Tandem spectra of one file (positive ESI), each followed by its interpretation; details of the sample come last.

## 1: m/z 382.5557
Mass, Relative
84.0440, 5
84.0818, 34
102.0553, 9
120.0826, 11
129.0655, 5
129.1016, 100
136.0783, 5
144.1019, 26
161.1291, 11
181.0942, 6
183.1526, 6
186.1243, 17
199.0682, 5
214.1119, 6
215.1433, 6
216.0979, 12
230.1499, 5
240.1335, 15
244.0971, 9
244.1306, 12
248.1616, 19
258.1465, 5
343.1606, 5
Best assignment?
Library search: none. Formula: undetermined. Low-mass fragments fit 144.1019 C7H14NO2+, 102.0553 C4H8NO2+. Retention time: 52 s.

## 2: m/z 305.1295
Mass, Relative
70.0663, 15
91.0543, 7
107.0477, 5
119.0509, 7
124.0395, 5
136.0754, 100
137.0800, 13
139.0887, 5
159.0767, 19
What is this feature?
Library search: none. Formula: undetermined. Low-mass fragments fit 136.0754 C8H10NO+, 91.0543 C7H7+. Commonly read as 136.0754 (tyrosine immonium), though other structures fit. Retention time: 60 s.

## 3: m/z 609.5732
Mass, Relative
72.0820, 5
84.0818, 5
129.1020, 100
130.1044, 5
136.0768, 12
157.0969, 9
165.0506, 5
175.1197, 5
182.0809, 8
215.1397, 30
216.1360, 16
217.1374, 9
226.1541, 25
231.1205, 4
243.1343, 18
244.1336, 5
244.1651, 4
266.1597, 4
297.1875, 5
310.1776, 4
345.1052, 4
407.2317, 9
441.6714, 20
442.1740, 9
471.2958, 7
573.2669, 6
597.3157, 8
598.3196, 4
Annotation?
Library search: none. Formula: undetermined. Low-mass fragments fit 157.0969 C7H13N2O2+. Retention time: 158 s.

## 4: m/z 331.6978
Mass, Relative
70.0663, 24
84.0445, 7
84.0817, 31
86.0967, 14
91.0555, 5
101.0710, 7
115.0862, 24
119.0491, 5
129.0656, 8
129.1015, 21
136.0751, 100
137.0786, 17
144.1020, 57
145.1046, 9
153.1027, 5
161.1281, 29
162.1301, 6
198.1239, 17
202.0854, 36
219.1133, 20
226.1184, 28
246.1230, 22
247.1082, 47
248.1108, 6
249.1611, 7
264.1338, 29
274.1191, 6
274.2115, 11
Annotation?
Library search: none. Formula: undetermined. Low-mass fragments fit 129.0656 C5H9N2O2+, 115.0862 C5H11N2O+, 101.0710 C4H9N2O+, 86.0967 C5H12N+, 84.0445 C4H6NO+. Retention time: 162 s.

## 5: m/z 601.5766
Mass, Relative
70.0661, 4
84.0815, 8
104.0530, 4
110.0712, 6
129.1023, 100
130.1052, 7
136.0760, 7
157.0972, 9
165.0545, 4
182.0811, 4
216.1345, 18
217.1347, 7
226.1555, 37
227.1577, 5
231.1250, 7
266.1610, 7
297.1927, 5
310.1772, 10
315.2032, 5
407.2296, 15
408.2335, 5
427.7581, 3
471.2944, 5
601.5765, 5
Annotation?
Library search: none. Formula: undetermined. Low-mass fragments fit 157.0972 C7H13N2O2+, 136.0760 C8H10NO+, 110.0712 C5H8N3+. Retention time: 170 s.

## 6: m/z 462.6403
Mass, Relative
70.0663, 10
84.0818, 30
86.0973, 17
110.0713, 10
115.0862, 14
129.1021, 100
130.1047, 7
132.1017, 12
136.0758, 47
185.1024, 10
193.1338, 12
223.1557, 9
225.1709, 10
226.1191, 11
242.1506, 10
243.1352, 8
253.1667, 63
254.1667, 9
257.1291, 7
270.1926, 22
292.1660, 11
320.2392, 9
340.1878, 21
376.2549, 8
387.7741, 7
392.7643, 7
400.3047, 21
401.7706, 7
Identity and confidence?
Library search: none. Formula: undetermined. Low-mass fragments fit 136.0758 C8H10NO+, 132.1017 C6H14NO2+, 115.0862 C5H11N2O+. Commonly read as 136.0758 (tyrosine immonium), though other structures fit. Retention time: 180 s.

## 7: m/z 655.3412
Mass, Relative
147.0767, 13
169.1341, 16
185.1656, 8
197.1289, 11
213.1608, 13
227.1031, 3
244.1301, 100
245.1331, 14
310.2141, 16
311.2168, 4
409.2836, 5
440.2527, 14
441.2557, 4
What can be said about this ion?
C31H48N6NaO8+; most likely C31H48N6O8 as [M+Na]+. No structure assigned. Likely class: Polypeptides. This ion alone may not settle the call. Confidence 0.83. Retention time: 186 s.
Annotated peaks: 169.1341 C9H17N2O+; 244.1301 C13H19NNaO2+; 310.2141 C19H29NNaO+; 409.2836 C26H37N2O2+

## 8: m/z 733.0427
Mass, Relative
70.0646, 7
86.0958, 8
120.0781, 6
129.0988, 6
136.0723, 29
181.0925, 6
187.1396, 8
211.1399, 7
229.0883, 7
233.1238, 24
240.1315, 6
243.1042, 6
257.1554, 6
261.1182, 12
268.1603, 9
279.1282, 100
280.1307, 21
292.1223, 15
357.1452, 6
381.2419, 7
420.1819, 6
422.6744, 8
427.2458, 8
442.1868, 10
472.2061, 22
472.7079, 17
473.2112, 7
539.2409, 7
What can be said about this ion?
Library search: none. Formula: undetermined. Low-mass fragments fit 86.0958 C5H12N+, 70.0646 C4H8N+. Retention time: 242 s.

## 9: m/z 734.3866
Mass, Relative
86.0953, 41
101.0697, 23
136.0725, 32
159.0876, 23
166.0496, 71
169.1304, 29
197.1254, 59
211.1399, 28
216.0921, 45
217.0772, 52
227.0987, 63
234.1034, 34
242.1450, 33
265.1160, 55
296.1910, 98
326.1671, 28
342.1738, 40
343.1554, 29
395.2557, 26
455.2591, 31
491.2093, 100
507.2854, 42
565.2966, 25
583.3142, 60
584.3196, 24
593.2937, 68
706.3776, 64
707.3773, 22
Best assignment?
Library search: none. Formula: undetermined. Precursor loses HCN to 707.3773. Retention time: 252 s.

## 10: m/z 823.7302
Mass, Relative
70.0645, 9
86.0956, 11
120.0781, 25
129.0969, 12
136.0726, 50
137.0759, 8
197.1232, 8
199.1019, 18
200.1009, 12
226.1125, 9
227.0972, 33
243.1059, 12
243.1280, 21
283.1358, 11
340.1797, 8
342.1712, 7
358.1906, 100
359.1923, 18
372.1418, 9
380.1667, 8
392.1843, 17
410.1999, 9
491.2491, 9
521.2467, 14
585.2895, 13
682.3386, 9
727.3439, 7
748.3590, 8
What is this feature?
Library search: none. Formula: undetermined. Low-mass fragments fit 86.0956 C5H12N+, 70.0645 C4H8N+. Retention time: 254 s.

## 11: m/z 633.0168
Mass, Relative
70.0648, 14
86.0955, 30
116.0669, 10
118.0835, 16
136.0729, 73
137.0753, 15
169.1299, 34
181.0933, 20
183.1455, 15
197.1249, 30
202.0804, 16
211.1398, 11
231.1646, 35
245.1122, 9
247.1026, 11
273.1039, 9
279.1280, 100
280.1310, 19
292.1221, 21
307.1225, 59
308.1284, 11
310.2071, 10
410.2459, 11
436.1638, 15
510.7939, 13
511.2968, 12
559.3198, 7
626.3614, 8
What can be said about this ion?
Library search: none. Formula: undetermined. Low-mass fragments fit 86.0955 C5H12N+, 70.0648 C4H8N+. Commonly read as 86.0955 (leucine or isoleucine immonium), though other structures fit. Retention time: 269 s.

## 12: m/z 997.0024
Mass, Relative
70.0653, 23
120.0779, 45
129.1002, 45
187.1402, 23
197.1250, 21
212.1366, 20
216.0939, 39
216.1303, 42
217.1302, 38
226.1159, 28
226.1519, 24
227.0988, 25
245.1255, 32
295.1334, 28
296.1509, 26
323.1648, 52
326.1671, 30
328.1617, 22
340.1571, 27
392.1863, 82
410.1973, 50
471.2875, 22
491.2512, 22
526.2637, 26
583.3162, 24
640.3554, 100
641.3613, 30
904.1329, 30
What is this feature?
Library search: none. Formula: undetermined. Low-mass fragments fit 70.0653 C4H8N+. Commonly read as 70.0653 (proline immonium), though other structures fit. Retention time: 305 s.

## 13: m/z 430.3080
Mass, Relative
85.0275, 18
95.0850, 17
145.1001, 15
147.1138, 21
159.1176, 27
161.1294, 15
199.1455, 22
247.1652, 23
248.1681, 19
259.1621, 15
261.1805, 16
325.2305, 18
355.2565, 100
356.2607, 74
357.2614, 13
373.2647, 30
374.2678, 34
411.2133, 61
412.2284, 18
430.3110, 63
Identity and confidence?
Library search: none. Formula: undetermined. Low-mass fragments fit 145.1001 C11H13+, 95.0850 C7H11+, 85.0275 C4H5O2+. Retention time: 311 s.

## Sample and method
Source: Mus musculus
MS platform: impact
Study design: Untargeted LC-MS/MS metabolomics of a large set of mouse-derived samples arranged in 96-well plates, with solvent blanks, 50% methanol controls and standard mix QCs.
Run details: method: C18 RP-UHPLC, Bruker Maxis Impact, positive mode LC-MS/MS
